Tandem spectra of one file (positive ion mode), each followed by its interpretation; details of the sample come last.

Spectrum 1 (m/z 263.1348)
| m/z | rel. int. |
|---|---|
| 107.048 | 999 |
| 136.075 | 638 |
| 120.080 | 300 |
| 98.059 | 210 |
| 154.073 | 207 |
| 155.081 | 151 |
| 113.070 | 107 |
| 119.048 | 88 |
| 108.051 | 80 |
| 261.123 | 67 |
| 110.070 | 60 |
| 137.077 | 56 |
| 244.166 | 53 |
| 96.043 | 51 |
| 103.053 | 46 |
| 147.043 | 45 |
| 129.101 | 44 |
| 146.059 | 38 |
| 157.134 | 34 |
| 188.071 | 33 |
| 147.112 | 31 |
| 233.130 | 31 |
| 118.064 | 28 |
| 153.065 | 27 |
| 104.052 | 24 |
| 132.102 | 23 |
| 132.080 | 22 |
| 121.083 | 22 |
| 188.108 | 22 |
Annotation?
Best ion formula, uncertain: C14H19N2O3+. This spectrum alone may not be enough to confirm it. It comes off at 123 s.
Possible structures for C14H18N2O3 [M+H]+ (probability): COc1cc(C=CC(=O)N2CCNCC2)ccc1O 15%; not listed 85%

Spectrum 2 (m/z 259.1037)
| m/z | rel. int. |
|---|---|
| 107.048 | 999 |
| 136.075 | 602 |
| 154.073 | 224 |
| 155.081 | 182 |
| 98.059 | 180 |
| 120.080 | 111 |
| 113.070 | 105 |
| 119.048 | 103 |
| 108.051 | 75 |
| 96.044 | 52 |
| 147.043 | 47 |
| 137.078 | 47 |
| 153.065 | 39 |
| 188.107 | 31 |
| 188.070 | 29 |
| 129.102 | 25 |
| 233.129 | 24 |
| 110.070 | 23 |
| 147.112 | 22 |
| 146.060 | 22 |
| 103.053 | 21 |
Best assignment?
Candidate ion formulas, none certain: C14H15N2O3+ 0.10. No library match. It comes off at 125 s.

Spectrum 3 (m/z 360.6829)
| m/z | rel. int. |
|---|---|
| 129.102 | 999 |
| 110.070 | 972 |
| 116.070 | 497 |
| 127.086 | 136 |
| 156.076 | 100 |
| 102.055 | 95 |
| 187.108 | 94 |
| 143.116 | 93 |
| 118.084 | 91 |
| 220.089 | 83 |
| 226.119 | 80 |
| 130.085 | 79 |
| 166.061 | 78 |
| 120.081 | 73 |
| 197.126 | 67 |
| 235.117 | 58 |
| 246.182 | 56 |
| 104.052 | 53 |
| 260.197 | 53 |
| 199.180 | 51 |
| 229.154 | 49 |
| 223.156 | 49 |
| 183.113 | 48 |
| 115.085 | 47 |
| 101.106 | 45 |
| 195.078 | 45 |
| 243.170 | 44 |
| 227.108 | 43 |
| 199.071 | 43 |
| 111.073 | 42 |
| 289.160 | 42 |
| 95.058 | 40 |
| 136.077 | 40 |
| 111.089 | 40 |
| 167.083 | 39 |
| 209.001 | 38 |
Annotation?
By mass alone: 118.084 C5H12NO2+, 116.070 C5H10NO2+, 102.055 C4H8NO2+. No formula scored well. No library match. It comes off at 127 s.

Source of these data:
Organism or sample type: Photorhabdus or Xenorhabdus
Acquired on: impact
Study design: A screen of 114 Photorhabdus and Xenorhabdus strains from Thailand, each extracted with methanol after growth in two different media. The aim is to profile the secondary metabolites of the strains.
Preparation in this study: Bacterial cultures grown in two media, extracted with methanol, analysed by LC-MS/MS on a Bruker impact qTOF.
Material: bacterial culture extract
Extract: methanol
Method: Bruker impact qTOF LC-MS/MS
Title: PhotoXeno Thai screen
Keywords: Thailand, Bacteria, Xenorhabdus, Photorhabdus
